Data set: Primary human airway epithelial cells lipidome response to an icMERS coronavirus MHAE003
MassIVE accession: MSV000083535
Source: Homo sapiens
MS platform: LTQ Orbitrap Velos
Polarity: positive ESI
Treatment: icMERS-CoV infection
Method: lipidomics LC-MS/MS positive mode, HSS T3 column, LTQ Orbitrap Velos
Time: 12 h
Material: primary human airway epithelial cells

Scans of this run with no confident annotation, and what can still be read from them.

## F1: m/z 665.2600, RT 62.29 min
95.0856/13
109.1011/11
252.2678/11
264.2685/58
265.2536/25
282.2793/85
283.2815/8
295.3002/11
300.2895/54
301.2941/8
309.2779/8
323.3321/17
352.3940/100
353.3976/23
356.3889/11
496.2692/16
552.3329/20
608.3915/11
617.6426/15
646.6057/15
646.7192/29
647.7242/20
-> Fragments with one fitting formula: 109.1011 C8H13+, 95.0856 C7H11+. No formula scored well. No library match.

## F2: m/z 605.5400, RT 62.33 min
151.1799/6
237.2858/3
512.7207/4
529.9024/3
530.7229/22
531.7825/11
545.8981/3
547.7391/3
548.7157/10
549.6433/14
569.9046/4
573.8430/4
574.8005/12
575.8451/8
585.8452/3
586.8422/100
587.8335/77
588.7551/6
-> Likely inorganic or metal-containing ion. Estimated probability 0.65.

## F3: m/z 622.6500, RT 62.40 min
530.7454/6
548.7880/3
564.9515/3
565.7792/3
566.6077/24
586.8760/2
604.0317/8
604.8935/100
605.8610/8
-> Likely inorganic or metal-containing ion. Estimated probability 0.65.

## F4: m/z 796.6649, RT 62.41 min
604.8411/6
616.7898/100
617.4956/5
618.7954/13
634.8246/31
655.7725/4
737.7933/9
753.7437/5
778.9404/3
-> The ion is C47H90NO8+. A better scan would help confirm this. Some main peaks are unassigned, so the spectrum may be mixed.

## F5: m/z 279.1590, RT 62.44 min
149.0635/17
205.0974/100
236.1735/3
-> Best ion formula, uncertain: C16H23O4+. A better scan would help confirm this. Some main peaks are unassigned, so the spectrum may be mixed.

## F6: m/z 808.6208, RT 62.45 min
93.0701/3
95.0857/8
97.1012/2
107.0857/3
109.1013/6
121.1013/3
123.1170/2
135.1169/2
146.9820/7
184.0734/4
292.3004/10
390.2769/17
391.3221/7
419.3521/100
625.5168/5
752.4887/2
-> Best ion formula, uncertain: C47H87NO7P+. Class: Glycerophospholipids. Estimated probability 0.83.
Annotated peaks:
- m/z 95.0857 C7H11+
- m/z 109.1013 C8H13+
- m/z 292.3004 C20H38N+
- m/z 391.3221 C25H43O3+
- m/z 419.3521 C27H47O3+

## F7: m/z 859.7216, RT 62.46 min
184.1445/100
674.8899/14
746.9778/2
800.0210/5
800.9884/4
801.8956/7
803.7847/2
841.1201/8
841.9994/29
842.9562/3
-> Best ion formula, uncertain: C49H100N2O7P+. A better scan would help confirm this.

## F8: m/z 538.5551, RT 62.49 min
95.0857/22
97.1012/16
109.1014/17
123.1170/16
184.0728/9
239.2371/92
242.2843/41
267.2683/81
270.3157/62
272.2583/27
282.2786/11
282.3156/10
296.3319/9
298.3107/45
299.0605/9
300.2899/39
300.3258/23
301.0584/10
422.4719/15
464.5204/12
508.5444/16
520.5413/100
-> C35H72NO2+; most likely C35H71NO2 as [M+H]+. No structure assigned. Estimated probability 0.87.
Structure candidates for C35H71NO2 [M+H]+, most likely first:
- 2-(heptadecylamino)octadec-4-ene-1,3-diol, CCCCCCCCCCCCCC=CC(O)C(CO)NCCCCCCCCCCCCCCCCC: 0.10
- not listed: 0.90
Annotated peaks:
- m/z 95.0857 C7H11+
- m/z 97.1012 C7H13+
- m/z 109.1014 C8H13+
- m/z 123.1170 C9H15+
- m/z 239.2371 C16H31O+
- m/z 242.2843 C16H36N+
- m/z 267.2683 C18H35O+
- m/z 270.3157 C18H40N+
- m/z 272.2583 C16H34NO2+
- m/z 282.2786 C18H36NO+
- m/z 282.3156 C19H40N+
- m/z 296.3319 C20H42N+
- m/z 298.3107 C19H40NO+
- m/z 300.2899 C18H38NO2+
- m/z 300.3258 C19H42NO+
- m/z 422.4719 C29H60N+
- m/z 464.5204 C32H66N+
- m/z 508.5444 C34H70NO+

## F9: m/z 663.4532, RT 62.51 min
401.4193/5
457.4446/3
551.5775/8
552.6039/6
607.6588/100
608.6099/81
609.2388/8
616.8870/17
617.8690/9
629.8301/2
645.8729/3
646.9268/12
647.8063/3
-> The ion is C42H64O4P+. A better scan would help confirm this. Some main peaks are unassigned, so the spectrum may be mixed.

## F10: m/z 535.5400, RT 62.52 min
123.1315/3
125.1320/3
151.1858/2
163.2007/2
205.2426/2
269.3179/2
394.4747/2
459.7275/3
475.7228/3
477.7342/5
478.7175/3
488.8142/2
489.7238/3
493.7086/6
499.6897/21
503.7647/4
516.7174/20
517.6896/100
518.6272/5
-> Likely inorganic or metal-containing ion. Estimated probability 0.65.

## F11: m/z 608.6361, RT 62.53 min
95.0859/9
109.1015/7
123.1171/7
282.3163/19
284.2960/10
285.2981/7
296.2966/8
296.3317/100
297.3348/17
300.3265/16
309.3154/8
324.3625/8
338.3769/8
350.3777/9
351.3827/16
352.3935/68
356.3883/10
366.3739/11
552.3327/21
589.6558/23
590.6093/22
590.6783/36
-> Fragments with one fitting formula: 123.1171 C9H15+, 109.1015 C8H13+, 95.0859 C7H11+. No formula scored well. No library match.

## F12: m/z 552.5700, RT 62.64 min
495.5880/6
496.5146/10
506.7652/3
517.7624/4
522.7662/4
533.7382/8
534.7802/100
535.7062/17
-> The ion is C36H74NO2+. A better scan would help confirm this.

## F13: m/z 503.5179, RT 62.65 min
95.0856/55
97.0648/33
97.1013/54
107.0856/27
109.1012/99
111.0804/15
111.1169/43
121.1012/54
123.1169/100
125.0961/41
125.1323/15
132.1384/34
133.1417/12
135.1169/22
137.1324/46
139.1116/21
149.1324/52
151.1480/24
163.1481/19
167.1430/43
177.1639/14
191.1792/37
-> Fragments with one fitting formula: 163.1481 C12H19+, 151.1480 C11H19+, 149.1324 C11H17+, 137.1324 C10H17+, 135.1169 C10H15+, 132.1384 C7H18NO+, 125.1323 C9H17+, 123.1169 C9H15+, 121.1012 C9H13+, 111.1169 C8H15+, 109.1012 C8H13+, 107.0856 C8H11+, 97.1013 C7H13+, 95.0856 C7H11+. No formula scored well. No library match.

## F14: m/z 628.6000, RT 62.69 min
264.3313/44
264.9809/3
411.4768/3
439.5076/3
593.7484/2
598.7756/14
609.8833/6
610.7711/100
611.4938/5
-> Likely inorganic or metal-containing ion. Estimated probability 0.65.

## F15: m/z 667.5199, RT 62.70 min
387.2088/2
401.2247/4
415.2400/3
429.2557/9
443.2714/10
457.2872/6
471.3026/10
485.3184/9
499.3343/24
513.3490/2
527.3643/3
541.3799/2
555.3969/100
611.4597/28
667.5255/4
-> Best ion formula, uncertain: C43H72O3P+. Estimated probability 0.51.
Annotated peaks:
- m/z 401.2247 C24H34O3P+
- m/z 429.2557 C26H38O3P+
- m/z 443.2714 C27H40O3P+
- m/z 457.2872 C28H42O3P+
- m/z 471.3026 C29H44O3P+
- m/z 485.3184 C30H46O3P+
- m/z 499.3343 C31H48O3P+
- m/z 555.3969 C35H56O3P+
- m/z 611.4597 C39H64O3P+
- m/z 667.5255 C43H72O3P+ (precursor)

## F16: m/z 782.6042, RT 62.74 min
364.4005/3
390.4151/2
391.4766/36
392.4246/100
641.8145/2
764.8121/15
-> Probably PE 40:2, C45H86NO8P, as [M+H-H2O]+. Estimated probability 0.74.
Annotated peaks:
- m/z 392.4246 C27H54N+

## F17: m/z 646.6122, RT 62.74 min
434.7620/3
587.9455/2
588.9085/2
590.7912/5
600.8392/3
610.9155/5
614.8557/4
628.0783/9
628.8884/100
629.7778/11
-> Likely inorganic or metal-containing ion. Estimated probability 0.65.

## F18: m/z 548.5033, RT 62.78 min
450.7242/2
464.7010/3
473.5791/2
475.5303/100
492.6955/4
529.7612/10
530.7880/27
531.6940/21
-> Likely inorganic or metal-containing ion. Estimated probability 0.65.

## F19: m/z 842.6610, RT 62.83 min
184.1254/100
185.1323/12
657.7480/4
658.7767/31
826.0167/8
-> Best ion formula, uncertain: C48H93NO8P+. Estimated probability 0.63.
Annotated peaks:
- m/z 185.1323 C14H17+

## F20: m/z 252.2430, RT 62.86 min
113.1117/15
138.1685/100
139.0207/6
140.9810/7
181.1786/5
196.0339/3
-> The ion is C15H30N3+. A better scan would help confirm this. Some main peaks are unassigned, so the spectrum may be mixed.

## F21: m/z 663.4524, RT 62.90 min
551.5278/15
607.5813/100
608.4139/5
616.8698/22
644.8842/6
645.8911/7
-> The ion is C42H64O4P+. A better scan would help confirm this. Some main peaks are unassigned, so the spectrum may be mixed.

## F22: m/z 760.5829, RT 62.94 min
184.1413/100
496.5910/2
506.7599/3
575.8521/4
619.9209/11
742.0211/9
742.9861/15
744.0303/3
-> Best ion formula, uncertain: C42H83NO8P+. A better scan would help confirm this. Some main peaks are unassigned, so the spectrum may be mixed.
